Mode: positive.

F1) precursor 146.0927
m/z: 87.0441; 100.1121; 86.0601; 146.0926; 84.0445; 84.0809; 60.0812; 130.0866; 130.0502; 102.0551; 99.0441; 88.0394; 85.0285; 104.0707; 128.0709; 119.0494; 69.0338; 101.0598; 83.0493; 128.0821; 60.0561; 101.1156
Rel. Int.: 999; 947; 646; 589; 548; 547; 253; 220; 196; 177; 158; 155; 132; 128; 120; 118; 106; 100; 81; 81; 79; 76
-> Likely formula C5H11N3O2 ([M+H]+, ion C5H12N3O2+). Confidence 0.88. Retention time: 0.4 min.
Assigned peaks: 146.0926 = precursor | 128.0821 = C5H10N3O+ | 104.0707 = C4H10NO2+ | 102.0551 = C4H8NO2+ | 88.0394 = C3H6NO2+ | 87.0441 = C4H7O2+ | 86.0601 = C4H8NO+ | 85.0285 = C4H5O2+ | 84.0445 = C4H6NO+ | 69.0338 = C4H5O+ | 60.0812 = C3H10N+
Structure candidates for C5H11N3O2 [M+H]+, most likely first: 4-guanidinobutanoic acid, NC(N)=NCCCC(=O)O (0.10) | 4-(hydrazinylmethylideneamino)butanoic acid, NN=CNCCCC(=O)O (0.06) | not listed (0.84)

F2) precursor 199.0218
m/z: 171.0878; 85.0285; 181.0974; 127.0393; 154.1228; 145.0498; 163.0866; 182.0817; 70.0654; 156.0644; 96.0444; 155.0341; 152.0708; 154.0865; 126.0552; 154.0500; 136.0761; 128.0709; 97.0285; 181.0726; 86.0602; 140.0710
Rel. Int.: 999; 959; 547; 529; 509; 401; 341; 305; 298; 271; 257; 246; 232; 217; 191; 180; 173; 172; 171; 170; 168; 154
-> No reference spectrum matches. Formula: undetermined. By mass alone: 127.0393 C6H7O3+, 97.0285 C5H5O2+, 85.0285 C4H5O2+. Retention time: 0.4 min.

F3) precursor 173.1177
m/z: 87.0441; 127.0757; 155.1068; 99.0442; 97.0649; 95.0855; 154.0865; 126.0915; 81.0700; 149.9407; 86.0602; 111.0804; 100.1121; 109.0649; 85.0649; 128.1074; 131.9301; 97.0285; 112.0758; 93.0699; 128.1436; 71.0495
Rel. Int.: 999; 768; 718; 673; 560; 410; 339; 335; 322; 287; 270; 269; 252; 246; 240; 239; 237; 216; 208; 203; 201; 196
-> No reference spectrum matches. Formula: undetermined. Mass differences fit H2O to 155.1068, C2H6O to 127.0757. By mass alone: 155.1068 C9H15O2+, 128.1074 C7H14NO+, 127.0757 C7H11O2+, 126.0915 C7H12NO+, 112.0758 C6H10NO+, 111.0804 C7H11O+, 100.1121 C6H14N+, 99.0442 C5H7O2+, 97.0649 C6H9O+, 95.0855 C7H11+, 87.0441 C4H7O2+, 85.0649 C5H9O+, 81.0700 C6H9+, 71.0495 C4H7O+. Retention time: 0.9 min.

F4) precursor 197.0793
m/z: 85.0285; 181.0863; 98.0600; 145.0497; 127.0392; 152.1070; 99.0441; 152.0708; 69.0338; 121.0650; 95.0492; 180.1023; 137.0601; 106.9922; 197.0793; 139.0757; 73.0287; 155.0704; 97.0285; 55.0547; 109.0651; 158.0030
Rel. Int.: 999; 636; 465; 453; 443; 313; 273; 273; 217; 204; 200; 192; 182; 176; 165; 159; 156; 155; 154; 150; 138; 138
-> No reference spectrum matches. Formula: undetermined. By mass alone: 155.0704 C8H11O3+, 152.0708 C8H10NO2+, 145.0497 C6H9O4+, 139.0757 C8H11O2+, 137.0601 C8H9O2+, 127.0392 C6H7O3+, 121.0650 C8H9O+, 109.0651 C7H9O+, 99.0441 C5H7O2+, 97.0285 C5H5O2+, 95.0492 C6H7O+, 85.0285 C4H5O2+, 73.0287 C3H5O2+, 69.0338 C4H5O+, 55.0547 C4H7+. Retention time: 1.5 min.

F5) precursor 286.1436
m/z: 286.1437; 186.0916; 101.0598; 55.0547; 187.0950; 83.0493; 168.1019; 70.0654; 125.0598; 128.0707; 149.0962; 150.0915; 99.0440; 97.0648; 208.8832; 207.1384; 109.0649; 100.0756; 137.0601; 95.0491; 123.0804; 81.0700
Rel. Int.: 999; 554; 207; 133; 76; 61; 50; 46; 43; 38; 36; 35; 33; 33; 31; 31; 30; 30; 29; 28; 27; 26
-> Likely formula C17H19NO3 ([M+H]+, ion C17H20NO3+). Confidence 0.81. Retention time: 2.3 min.
Assigned peaks: 286.1437 = precursor | 186.0916 = C12H12NO+ | 168.1019 = C9H14NO2+ | 150.0915 = C9H12NO+ | 149.0962 = C10H13O+ | 137.0601 = C8H9O2+ | 128.0707 = C6H10NO2+ | 125.0598 = C7H9O2+ | 123.0804 = C8H11O+ | 109.0649 = C7H9O+ | 101.0598 = C5H9O2+ | 100.0756 = C5H10NO+ | 99.0440 = C5H7O2+ | 97.0648 = C6H9O+ | 95.0491 = C6H7O+ | 83.0493 = C5H7O+ | 81.0700 = C6H9+ | 70.0654 = C4H8N+ | 55.0547 = C4H7+

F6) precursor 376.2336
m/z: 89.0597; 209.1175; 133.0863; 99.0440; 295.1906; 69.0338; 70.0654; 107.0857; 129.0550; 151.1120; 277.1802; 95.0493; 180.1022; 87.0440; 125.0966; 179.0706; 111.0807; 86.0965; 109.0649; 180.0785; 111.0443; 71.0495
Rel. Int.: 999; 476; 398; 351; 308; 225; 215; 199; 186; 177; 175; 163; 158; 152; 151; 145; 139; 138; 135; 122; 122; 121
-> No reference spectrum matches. Formula candidates: C18H34NO7+ (93% of fragment height). If C18H34NO7+: peaks explained: 295.1906 C17H27O4+, 277.1802 C17H25O3+, 180.1022 C10H14NO2+, 179.0706 C10H11O3+, 151.1120 C10H15O+, 133.0863 C6H13O3+, 129.0550 C6H9O3+, 125.0966 C8H13O+, 111.0807 C7H11O+, 111.0443 C6H7O2+, 109.0649 C7H9O+, 107.0857 C8H11+, 99.0440 C5H7O2+, 95.0493 C6H7O+, 89.0597 C4H9O2+, 87.0440 C4H7O2+, 71.0495 C4H7O+, 69.0338 C4H5O+. Retention time: 2.8 min.

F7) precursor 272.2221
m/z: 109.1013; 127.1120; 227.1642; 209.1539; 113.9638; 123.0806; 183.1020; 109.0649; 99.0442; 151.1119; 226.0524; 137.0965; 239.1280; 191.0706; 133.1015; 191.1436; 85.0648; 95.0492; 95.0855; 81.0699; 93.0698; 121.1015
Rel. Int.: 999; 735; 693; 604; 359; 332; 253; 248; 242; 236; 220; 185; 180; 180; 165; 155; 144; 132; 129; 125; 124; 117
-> Likely formula C15H26O3 ([M+NH4]+, ion C15H30NO3+). Confidence 0.84. Retention time: 2.8 min.
Assigned peaks: 227.1642 = C13H23O3+ | 209.1539 = C13H21O2+ | 191.1436 = C13H19O+ | 137.0965 = C9H13O+ | 133.1015 = C10H13+ | 127.1120 = C8H15O+ | 123.0806 = C8H11O+ | 121.1015 = C9H13+ | 109.1013 = C8H13+ | 109.0649 = C7H9O+ | 99.0442 = C5H7O2+ | 95.0855 = C7H11+ | 95.0492 = C6H7O+ | 93.0698 = C7H9+ | 85.0648 = C5H9O+ | 81.0699 = C6H9+

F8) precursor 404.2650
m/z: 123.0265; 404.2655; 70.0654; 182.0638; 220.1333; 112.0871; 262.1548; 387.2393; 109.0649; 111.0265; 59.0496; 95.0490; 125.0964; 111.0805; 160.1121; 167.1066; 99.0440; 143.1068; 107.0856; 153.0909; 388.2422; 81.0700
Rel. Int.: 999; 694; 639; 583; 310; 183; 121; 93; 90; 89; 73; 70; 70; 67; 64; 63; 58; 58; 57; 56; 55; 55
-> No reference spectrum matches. Formula candidates: C21H42NO2S2+ (87% of fragment height). By mass alone: 160.1121 C11H14N+, 143.1068 C8H15O2+, 125.0964 C8H13O+, 112.0871 C5H10N3+, 111.0805 C7H11O+, 109.0649 C7H9O+, 107.0856 C8H11+, 99.0440 C5H7O2+, 95.0490 C6H7O+, 81.0700 C6H9+, 70.0654 C4H8N+, 59.0496 C3H7O+. Possible markers: 70.0654 (proline immonium). Retention time: 3.3 min.

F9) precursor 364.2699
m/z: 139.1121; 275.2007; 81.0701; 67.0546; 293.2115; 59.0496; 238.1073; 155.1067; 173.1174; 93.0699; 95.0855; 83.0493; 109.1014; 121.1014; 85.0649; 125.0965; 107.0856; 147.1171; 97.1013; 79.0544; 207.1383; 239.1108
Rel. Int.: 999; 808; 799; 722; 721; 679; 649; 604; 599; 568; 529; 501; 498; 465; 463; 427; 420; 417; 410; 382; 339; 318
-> Tentatively the lipid FA 18:1;O4 (C18H34O6, [M+NH4]+). Confidence 0.68. Retention time: 3.4 min.
Assigned peaks: 293.2115 = C18H29O3+ | 275.2007 = C18H27O2+ | 173.1174 = C9H17O3+ | 155.1067 = C9H15O2+ | 147.1171 = C11H15+ | 139.1121 = C9H15O+ | 125.0965 = C8H13O+ | 121.1014 = C9H13+ | 109.1014 = C8H13+ | 107.0856 = C8H11+ | 97.1013 = C7H13+ | 95.0855 = C7H11+ | 93.0699 = C7H9+ | 85.0649 = C5H9O+ | 83.0493 = C5H7O+ | 81.0701 = C6H9+ | 79.0544 = C6H7+ | 67.0546 = C5H7+ | 59.0496 = C3H7O+

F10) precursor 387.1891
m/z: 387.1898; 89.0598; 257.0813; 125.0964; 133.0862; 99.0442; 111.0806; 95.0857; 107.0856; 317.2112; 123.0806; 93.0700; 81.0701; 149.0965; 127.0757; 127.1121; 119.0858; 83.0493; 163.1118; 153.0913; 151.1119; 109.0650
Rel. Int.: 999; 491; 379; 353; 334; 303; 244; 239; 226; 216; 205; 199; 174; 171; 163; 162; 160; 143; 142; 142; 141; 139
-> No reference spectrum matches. Formula candidates: C19H28N2NaO5+ (95% of fragment height). By mass alone: 163.1118 C11H15O+, 153.0913 C9H13O2+, 151.1119 C10H15O+, 149.0965 C10H13O+, 133.0862 C6H13O3+, 127.1121 C8H15O+, 127.0757 C7H11O2+, 125.0964 C8H13O+, 123.0806 C8H11O+, 119.0858 C9H11+, 111.0806 C7H11O+, 109.0650 C7H9O+, 107.0856 C8H11+, 99.0442 C5H7O2+, 95.0857 C7H11+, 93.0700 C7H9+, 89.0598 C4H9O2+, 83.0493 C5H7O+, 81.0701 C6H9+. Possible markers: 133.0862 (polyethylene glycol unit), 89.0598 (polyethylene glycol unit). Retention time: 3.5 min.

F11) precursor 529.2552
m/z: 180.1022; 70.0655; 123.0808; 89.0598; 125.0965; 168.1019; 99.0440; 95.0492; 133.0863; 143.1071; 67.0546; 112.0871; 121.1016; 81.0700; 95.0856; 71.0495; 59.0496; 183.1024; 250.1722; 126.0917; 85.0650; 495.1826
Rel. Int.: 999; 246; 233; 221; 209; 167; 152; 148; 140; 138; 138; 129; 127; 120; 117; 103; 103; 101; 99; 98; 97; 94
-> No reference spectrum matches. Formula candidates: C28H37N2O8+ (92% of fragment height). By mass alone: 143.1071 C8H15O2+, 133.0863 C6H13O3+, 126.0917 C7H12NO+, 125.0965 C8H13O+, 123.0808 C8H11O+, 121.1016 C9H13+, 112.0871 C5H10N3+, 99.0440 C5H7O2+, 95.0856 C7H11+, 95.0492 C6H7O+, 89.0598 C4H9O2+, 85.0650 C5H9O+, 81.0700 C6H9+, 71.0495 C4H7O+, 70.0655 C4H8N+, 67.0546 C5H7+, 59.0496 C3H7O+. Possible markers: 89.0598 (polyethylene glycol unit), 70.0655 (proline immonium). Retention time: 3.6 min.

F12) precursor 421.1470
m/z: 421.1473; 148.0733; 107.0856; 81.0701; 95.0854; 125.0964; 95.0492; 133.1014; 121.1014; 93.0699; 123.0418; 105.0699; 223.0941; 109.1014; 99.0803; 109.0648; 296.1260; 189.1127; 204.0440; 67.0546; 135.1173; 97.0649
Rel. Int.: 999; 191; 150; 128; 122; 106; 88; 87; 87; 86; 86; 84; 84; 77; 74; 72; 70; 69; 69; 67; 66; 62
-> Best ion formula, uncertain: C19H26NaO9+. Confidence 0.58. Retention time: 3.8 min.
Assigned peaks: 421.1473 = precursor | 296.1260 = C15H20O6+• | 223.0941 = C10H16NaO4+ | 189.1127 = C9H17O4+ | 135.1173 = C10H15+ | 133.1014 = C10H13+ | 125.0964 = C8H13O+ | 123.0418 = C5H8NaO2+ | 121.1014 = C9H13+ | 109.1014 = C8H13+ | 109.0648 = C7H9O+ | 107.0856 = C8H11+ | 105.0699 = C8H9+ | 99.0803 = C6H11O+ | 97.0649 = C6H9O+ | 95.0854 = C7H11+ | 95.0492 = C6H7O+ | 93.0699 = C7H9+ | 81.0701 = C6H9+ | 67.0546 = C5H7+

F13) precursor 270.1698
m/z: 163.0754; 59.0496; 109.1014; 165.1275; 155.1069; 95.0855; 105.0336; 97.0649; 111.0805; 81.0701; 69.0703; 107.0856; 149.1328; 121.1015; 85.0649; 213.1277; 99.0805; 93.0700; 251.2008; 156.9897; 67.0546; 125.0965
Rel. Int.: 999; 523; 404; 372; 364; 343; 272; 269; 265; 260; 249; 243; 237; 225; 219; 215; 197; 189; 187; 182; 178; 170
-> The ion is C14H24NO4+. This ion alone may not settle the call. Confidence 0.92. Retention time: 3.9 min.
Assigned peaks: 165.1275 = C11H17O+ | 155.1069 = C9H15O2+ | 149.1328 = C11H17+ | 125.0965 = C8H13O+ | 121.1015 = C9H13+ | 111.0805 = C7H11O+ | 109.1014 = C8H13+ | 107.0856 = C8H11+ | 105.0336 = C7H5O+ | 99.0805 = C6H11O+ | 97.0649 = C6H9O+ | 95.0855 = C7H11+ | 93.0700 = C7H9+ | 85.0649 = C5H9O+ | 81.0701 = C6H9+ | 69.0703 = C5H9+ | 67.0546 = C5H7+ | 59.0496 = C3H7O+

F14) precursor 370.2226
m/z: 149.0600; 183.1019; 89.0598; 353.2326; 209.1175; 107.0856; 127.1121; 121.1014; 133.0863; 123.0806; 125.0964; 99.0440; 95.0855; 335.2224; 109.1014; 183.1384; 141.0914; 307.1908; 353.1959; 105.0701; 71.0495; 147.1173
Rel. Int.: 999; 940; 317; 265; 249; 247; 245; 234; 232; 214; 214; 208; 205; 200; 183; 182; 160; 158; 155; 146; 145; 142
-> Likely formula C19H28O6 ([M+NH4]+, ion C19H32NO6+). Confidence 0.83. Retention time: 4.0 min.
Assigned peaks: 353.1959 = C19H29O6+ | 307.1908 = C18H27O4+ | 209.1175 = C12H17O3+ | 183.1384 = C11H19O2+ | 183.1019 = C10H15O3+ | 149.0600 = C9H9O2+ | 147.1173 = C11H15+ | 141.0914 = C8H13O2+ | 133.0863 = C6H13O3+ | 127.1121 = C8H15O+ | 125.0964 = C8H13O+ | 123.0806 = C8H11O+ | 121.1014 = C9H13+ | 109.1014 = C8H13+ | 107.0856 = C8H11+ | 105.0701 = C8H9+ | 99.0440 = C5H7O2+ | 95.0855 = C7H11+ | 89.0598 = C4H9O2+ | 71.0495 = C4H7O+

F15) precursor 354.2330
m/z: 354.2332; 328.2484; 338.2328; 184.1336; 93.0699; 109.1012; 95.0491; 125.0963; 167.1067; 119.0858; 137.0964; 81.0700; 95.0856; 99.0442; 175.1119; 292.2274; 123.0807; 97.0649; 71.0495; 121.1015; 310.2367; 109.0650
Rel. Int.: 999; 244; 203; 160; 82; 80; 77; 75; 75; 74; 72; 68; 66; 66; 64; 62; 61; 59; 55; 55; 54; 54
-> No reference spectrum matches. Formula: undetermined. By mass alone: 137.0964 C9H13O+, 125.0963 C8H13O+, 123.0807 C8H11O+, 121.1015 C9H13+, 119.0858 C9H11+, 109.1012 C8H13+, 109.0650 C7H9O+, 99.0442 C5H7O2+, 97.0649 C6H9O+, 95.0856 C7H11+, 95.0491 C6H7O+, 93.0699 C7H9+, 81.0700 C6H9+, 71.0495 C4H7O+. Retention time: 4.1 min.

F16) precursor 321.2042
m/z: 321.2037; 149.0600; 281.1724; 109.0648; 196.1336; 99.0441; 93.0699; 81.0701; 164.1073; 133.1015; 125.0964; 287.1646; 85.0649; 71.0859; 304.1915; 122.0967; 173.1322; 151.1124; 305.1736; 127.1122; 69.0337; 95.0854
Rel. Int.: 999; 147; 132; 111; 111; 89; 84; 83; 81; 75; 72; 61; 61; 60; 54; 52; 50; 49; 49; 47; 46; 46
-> Best ion formula, uncertain: C17H30NaO4+. This ion alone may not settle the call. Confidence 0.71. Retention time: 4.2 min.
Assigned peaks: 321.2037 = precursor | 305.1736 = C16H26NaO4+ | 281.1724 = C14H26NaO4+ | 173.1322 = C13H17+ | 151.1124 = C10H15O+ | 149.0600 = C9H9O2+ | 133.1015 = C10H13+ | 127.1122 = C8H15O+ | 125.0964 = C8H13O+ | 109.0648 = C7H9O+ | 99.0441 = C5H7O2+ | 95.0854 = C7H11+ | 93.0699 = C7H9+ | 85.0649 = C5H9O+ | 81.0701 = C6H9+ | 71.0859 = C5H11+ | 69.0337 = C4H5O+

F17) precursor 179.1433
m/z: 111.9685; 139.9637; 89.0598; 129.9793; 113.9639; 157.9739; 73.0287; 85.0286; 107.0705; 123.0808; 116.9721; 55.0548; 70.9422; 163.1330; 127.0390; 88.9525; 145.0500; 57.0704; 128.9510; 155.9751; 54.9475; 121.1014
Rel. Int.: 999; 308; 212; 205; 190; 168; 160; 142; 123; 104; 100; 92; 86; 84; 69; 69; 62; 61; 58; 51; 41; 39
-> Best ion formula, uncertain: C12H19O+. Much of the strong signal is not assigned to this ion. Retention time: 4.9 min.

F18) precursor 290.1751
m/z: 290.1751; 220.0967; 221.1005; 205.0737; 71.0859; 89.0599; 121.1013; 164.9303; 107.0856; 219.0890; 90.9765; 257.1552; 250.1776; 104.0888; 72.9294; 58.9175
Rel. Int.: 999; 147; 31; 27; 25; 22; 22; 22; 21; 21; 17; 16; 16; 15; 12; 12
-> Best ion formula, uncertain: C17H24NO3+. Confidence 0.82. Retention time: 5.2 min.
Assigned peaks: 290.1751 = precursor | 220.0967 = C12H14NO3+ | 219.0890 = C12H13NO3+• | 205.0737 = C11H11NO3+• | 121.1013 = C9H13+ | 107.0856 = C8H11+ | 71.0859 = C5H11+

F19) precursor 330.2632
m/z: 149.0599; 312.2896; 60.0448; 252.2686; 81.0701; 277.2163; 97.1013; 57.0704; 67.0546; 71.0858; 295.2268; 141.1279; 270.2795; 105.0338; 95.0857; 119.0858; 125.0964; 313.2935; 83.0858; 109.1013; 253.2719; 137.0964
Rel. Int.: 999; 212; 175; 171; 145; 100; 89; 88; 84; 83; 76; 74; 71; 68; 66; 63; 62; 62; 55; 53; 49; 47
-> Likely formula C18H32O4 ([M+NH4]+, ion C18H36NO4+). Confidence 0.74. Retention time: 5.6 min.
Assigned peaks: 295.2268 = C18H31O3+ | 277.2163 = C18H29O2+ | 252.2686 = C17H34N+ | 149.0599 = C9H9O2+ | 141.1279 = C9H17O+ | 137.0964 = C9H13O+ | 125.0964 = C8H13O+ | 119.0858 = C9H11+ | 109.1013 = C8H13+ | 105.0338 = C7H5O+ | 97.1013 = C7H13+ | 95.0857 = C7H11+ | 83.0858 = C6H11+ | 81.0701 = C6H9+ | 71.0858 = C5H11+ | 67.0546 = C5H7+ | 57.0704 = C4H9+

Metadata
Organism or sample type: Homo sapiens
Instrument: Q Exactive
Study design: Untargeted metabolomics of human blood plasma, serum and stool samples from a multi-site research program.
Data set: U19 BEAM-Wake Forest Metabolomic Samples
